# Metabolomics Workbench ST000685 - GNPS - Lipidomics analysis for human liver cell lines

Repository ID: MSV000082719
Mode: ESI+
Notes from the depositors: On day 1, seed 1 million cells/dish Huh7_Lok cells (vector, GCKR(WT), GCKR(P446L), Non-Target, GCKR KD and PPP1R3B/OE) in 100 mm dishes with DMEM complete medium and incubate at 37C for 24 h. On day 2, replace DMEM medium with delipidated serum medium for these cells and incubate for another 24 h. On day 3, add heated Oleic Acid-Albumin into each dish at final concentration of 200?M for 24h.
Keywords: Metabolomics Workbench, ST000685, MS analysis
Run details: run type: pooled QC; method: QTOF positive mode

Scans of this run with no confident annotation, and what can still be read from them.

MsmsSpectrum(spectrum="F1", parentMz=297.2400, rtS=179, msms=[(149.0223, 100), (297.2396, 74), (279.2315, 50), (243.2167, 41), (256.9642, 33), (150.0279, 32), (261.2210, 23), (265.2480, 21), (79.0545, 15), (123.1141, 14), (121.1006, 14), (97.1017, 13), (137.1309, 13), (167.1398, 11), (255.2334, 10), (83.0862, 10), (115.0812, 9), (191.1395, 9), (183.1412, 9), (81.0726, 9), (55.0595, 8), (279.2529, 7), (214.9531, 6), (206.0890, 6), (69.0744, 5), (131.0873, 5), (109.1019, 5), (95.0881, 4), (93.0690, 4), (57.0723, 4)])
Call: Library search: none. No formula scored well. By mass alone: 121.1006 C9H13+, 97.1017 C7H13+, 83.0862 C6H11+, 79.0545 C6H7+.

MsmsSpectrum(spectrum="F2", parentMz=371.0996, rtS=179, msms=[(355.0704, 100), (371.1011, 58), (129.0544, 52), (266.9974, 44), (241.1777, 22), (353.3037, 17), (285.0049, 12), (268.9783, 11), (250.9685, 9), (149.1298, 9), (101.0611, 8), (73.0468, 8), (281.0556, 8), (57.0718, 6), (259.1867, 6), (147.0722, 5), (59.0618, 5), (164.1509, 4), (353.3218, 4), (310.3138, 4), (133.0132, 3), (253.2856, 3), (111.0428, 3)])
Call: Reads as siloxane background ion. (p = 0.95)

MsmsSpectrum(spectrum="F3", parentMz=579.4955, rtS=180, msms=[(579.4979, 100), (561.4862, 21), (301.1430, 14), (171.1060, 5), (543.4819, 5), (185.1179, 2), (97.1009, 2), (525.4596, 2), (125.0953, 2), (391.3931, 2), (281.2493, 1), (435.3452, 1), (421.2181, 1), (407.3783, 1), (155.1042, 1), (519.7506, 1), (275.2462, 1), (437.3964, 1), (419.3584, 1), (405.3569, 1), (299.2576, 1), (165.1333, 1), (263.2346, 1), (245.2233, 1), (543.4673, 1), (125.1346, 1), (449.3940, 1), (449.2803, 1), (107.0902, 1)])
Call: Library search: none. Candidate ion formulas, none certain: C31H67N2O7+, score 0.23. Neutral losses: H2O to 561.4862. By mass alone: 97.1009 C7H13+.

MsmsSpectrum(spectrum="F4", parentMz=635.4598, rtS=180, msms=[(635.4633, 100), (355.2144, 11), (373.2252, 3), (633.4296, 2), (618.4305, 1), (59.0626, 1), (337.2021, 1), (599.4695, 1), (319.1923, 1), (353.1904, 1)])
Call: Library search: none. Candidate ion formulas, none certain: C43H59N2O2+, score 0.10.

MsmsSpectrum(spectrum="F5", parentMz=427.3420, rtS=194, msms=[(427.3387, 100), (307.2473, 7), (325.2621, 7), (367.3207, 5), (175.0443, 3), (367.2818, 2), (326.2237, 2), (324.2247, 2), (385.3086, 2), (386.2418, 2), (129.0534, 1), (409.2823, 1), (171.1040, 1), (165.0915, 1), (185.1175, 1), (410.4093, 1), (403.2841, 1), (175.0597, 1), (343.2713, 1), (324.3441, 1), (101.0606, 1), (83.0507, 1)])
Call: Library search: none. No formula scored well. Neutral losses: C2H4O2 to 367.3207. By mass alone: 101.0606 C5H9O2+.

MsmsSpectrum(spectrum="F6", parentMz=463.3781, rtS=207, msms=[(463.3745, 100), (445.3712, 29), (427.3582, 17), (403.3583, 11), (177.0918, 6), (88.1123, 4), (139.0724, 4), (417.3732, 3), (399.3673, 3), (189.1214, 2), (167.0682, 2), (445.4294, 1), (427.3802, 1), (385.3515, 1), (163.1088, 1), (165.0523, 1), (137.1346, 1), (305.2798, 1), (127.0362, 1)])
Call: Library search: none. No formula scored well. Neutral losses: 2 H2O to 427.3582, C2H4O2 to 403.3583. By mass alone: 88.1123 C5H14N+.

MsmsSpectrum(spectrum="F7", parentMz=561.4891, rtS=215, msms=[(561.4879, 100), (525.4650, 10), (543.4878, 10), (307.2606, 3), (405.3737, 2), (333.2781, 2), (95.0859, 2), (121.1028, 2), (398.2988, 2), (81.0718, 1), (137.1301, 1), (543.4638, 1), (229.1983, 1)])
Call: Ion formula probably C36H65O4+. (p = 0.78).
Fragment ions: 561.4879 = precursor; 525.4650 = C36H61O2+ (loss of 2 H2O); 405.3737 = C27H49O2+ (loss of C9H16O2); 333.2781 = C22H37O2+; 307.2606 = C20H35O2+; 95.0859 = C7H11+

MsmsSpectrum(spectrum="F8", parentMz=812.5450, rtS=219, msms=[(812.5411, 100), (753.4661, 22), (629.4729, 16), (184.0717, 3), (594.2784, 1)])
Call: Ion formula probably C42H80NNaO10P+. Likely class: Glycerophospholipids. Another ion of the same compound would help confirm this. (p = 0.79).
Fragment ions: 812.5411 = precursor; 753.4661 = C39H71NaO10P+ (loss of C3H9N)
